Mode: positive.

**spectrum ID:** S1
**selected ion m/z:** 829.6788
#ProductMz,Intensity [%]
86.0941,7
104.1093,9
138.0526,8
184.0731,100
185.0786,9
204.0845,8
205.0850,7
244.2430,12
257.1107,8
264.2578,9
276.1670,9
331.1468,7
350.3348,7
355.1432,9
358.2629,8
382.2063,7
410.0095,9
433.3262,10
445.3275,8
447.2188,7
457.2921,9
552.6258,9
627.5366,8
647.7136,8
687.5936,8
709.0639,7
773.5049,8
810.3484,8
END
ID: Likely formula C47H90NO7P ([M+NH4]+, ion C47H94N2O7P+). (p = 0.75). Retention 8.8 min.
Peak assignments: m/z 184.0731 C5H15NO4P+; m/z 205.0850 C12H13O3+; m/z 647.7136 C44H91N2+

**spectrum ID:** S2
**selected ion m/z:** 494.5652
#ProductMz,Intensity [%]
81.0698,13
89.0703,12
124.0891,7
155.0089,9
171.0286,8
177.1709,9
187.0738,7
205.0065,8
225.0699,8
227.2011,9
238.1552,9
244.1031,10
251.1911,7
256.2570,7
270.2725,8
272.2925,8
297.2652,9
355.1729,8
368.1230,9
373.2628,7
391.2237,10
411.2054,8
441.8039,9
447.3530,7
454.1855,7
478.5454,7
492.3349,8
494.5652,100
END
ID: Tentative composition C34H72N+. Retention 8.8 min.

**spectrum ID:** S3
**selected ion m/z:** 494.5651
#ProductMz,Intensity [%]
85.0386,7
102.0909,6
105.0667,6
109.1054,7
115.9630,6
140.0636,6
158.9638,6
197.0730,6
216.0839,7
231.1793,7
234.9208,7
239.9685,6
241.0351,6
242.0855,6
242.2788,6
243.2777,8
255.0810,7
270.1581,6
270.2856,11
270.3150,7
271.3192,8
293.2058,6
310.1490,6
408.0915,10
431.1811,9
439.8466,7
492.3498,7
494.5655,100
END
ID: Tentative composition C34H72N+. A better scan would help confirm this. Retention 9.3 min.

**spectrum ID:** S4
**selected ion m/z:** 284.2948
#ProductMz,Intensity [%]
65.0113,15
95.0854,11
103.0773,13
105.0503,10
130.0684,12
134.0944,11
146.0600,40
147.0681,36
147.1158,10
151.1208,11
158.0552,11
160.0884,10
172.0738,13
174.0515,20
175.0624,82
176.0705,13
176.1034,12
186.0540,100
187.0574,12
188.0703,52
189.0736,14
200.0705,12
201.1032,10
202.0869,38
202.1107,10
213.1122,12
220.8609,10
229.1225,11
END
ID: Tentative composition C18H38NO+. Some main peaks are unassigned, so the spectrum may be mixed. Retention 10.4 min.

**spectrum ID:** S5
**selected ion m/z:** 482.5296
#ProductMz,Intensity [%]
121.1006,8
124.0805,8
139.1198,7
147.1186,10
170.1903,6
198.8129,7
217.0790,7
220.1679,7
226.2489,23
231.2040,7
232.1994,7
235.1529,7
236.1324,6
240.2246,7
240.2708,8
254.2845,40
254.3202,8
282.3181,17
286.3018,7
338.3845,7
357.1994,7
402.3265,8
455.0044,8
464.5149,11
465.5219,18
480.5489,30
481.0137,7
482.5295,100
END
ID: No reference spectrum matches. Formula: undetermined. Fragments with one fitting formula: 170.1903 C11H24N+, 121.1006 C9H13+. Retention 11.9 min.

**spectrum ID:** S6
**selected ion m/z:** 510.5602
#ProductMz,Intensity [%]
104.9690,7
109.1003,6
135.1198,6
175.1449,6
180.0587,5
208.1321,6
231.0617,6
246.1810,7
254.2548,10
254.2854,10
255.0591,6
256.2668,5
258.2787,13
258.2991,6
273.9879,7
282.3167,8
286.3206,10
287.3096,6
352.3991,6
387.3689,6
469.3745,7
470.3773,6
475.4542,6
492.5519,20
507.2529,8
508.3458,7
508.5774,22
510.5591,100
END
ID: Tentative composition C34H72NO+. A better scan would help confirm this. Retention 12.2 min.

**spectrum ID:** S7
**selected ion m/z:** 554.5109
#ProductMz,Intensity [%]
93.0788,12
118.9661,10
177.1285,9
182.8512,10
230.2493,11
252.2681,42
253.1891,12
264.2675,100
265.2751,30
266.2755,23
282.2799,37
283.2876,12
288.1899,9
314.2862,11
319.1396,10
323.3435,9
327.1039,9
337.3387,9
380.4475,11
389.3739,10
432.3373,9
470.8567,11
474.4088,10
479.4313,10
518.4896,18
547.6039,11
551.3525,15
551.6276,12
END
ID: Likely the lipid Cer 34:1;O3 (C34H67NO4, [M+H]+). (p = 0.75). Retention 12.2 min.
Peak assignments: m/z 177.1285 C12H17O+; m/z 230.2493 C14H32NO+; m/z 252.2681 C17H34N+; m/z 264.2675 C18H34N+; m/z 282.2799 C18H36NO+; m/z 518.4896 C34H64NO2+ (2 H2O lost)

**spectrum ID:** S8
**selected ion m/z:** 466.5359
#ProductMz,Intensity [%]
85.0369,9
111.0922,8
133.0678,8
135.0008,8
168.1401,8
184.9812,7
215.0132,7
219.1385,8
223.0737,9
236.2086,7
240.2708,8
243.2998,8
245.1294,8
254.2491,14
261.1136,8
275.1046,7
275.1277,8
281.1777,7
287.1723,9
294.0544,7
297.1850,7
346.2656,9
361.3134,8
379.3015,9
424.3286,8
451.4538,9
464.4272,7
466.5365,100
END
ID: Tentative composition C32H68N+. A better scan would help confirm this. Retention 12.4 min.

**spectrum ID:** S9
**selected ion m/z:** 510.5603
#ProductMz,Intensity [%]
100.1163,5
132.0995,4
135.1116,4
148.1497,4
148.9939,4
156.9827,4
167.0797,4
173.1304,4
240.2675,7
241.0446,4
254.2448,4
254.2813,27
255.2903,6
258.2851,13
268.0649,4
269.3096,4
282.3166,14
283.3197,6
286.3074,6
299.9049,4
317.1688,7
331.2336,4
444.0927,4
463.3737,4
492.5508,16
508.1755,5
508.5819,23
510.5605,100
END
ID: Tentative composition C34H72NO+. Retention 12.7 min.

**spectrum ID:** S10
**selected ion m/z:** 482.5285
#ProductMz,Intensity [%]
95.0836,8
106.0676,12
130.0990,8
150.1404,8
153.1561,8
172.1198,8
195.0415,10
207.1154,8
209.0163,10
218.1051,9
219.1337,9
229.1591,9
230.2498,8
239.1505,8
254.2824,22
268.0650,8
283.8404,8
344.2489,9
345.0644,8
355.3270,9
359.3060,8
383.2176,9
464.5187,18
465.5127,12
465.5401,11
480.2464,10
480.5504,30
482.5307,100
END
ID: Tentative composition C32H68NO+. A better scan would help confirm this. Retention 13.0 min.

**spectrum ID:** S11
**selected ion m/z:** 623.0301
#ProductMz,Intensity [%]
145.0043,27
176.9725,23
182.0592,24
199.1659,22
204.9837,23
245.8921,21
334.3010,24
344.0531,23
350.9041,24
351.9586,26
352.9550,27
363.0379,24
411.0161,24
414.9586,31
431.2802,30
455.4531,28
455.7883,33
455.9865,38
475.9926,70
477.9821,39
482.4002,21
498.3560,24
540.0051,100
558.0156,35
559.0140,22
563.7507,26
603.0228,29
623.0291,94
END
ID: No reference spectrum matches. Formula: undetermined. Mass differences fit HF to 603.0228, CH2O2 + H2O to 559.0140. Retention 14.0 min.

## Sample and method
Source: Pseudomonas aeruginosa
Mass spectrometer: maXis
Treatment: no bicarbonate (control)
Strain: PACF09
Data set: Bicarbonate and Pseudomonas 3D
Repository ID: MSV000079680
